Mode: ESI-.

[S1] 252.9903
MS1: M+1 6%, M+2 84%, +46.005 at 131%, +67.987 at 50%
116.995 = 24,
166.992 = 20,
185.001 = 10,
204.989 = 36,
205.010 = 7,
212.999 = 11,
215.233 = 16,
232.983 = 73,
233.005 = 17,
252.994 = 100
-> Probably not a sample metabolite as such: copper adduct ion, CuC9H11O3Na-. Estimated probability 0.60. Retention time: 6.5 min. Energy setting: 40.

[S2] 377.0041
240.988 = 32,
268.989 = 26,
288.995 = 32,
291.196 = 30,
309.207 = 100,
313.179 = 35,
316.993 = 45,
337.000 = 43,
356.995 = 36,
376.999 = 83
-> Mass differences fit HF to 356.995. The spectrum may be mixed. Retention time: 6.4 min. Energy setting: 40.

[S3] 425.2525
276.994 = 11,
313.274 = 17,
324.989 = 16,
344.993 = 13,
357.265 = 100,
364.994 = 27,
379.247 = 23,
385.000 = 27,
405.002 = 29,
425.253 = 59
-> No annotation. The spectrum may be mixed. Retention time: 6.5 min. Energy setting: 40.

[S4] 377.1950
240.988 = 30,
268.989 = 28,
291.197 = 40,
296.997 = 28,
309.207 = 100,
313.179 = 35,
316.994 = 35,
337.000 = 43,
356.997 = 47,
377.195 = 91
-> Tentative composition C21H29O6-. This scan alone may not settle the call. The spectrum may be mixed. Retention time: 6.4 min. Energy setting: 40.

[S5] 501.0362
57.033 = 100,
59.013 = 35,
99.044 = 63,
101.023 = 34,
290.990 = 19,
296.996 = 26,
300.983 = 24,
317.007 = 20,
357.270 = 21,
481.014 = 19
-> No confident match or formula. The spectrum may be mixed. Retention time: 6.4 min. Energy setting: 40.

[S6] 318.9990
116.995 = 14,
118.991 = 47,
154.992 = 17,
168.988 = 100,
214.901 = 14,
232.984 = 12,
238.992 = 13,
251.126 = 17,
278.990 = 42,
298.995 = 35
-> Tentative formulas, best first: C11H12ClN2O3S2- (61% of fragment height). The spectrum may be mixed. Retention time: 6.5 min. Energy setting: 40.

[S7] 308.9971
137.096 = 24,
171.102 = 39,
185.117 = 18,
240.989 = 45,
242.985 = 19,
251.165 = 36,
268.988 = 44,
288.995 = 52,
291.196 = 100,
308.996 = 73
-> Tentative composition C12H3F6O3-. The spectrum may be mixed. Retention time: 6.4 min. Energy setting: 40.

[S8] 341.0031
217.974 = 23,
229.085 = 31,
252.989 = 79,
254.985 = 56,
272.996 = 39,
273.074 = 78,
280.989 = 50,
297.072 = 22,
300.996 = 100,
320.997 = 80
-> Not annotated. The spectrum may be mixed. Retention time: 6.5 min. Energy setting: 40.

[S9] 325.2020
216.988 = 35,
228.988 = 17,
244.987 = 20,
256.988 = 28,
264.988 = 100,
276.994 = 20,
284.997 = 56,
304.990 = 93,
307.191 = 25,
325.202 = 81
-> No confident match or formula. The spectrum may be mixed. Retention time: 6.4 min. Energy setting: 40.

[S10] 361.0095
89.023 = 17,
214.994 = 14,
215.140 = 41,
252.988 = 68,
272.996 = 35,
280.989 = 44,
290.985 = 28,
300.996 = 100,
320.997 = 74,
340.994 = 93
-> Reads as metal adduct ion. Estimated probability 0.55. The spectrum may be mixed. Retention time: 6.4 min. Energy setting: 40.

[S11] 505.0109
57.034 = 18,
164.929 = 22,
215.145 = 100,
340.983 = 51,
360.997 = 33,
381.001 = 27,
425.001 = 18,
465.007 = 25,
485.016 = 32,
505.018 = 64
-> Unknown. The spectrum may be mixed. Retention time: 6.5 min. Energy setting: 40.

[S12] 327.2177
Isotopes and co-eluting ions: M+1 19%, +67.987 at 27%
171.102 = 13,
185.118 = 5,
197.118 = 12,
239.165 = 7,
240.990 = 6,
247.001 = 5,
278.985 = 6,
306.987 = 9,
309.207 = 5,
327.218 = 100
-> No annotation. Retention time: 6.4 min. Energy setting: 40.

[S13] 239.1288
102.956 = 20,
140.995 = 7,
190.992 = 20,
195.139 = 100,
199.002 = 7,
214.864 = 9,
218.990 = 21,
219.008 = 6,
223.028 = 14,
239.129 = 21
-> Ion C13H19O4-, likely [M-H]- of C13H20O4; structure open. Estimated probability 0.87. The spectrum may be mixed. Retention time: 6.4 min. Energy setting: 40.
Peaks: 195.139 C12H19O2- loss of CO2; 239.129 precursor

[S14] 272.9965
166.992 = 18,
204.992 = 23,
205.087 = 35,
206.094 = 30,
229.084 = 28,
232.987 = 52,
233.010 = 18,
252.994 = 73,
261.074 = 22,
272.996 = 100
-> Unknown. The spectrum may be mixed. Retention time: 6.4 min. Energy setting: 40.

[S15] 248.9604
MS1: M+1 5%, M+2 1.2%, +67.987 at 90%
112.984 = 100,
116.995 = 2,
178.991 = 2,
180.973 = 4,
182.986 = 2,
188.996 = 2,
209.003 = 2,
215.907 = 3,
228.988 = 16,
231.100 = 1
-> Probably not a sample metabolite as such: salt cluster ion, C4O4F6Na-. Estimated probability 0.97. Retention time: 6.4 min. Energy setting: 40.

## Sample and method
Species: Triticum aestivum
MS platform: Thermo Q Exactive HF-X Orbitrap
Method: negative polarity, C18
Material: grain
Strain: Zhengmai 7698
Extract: 80% methanol
Sample: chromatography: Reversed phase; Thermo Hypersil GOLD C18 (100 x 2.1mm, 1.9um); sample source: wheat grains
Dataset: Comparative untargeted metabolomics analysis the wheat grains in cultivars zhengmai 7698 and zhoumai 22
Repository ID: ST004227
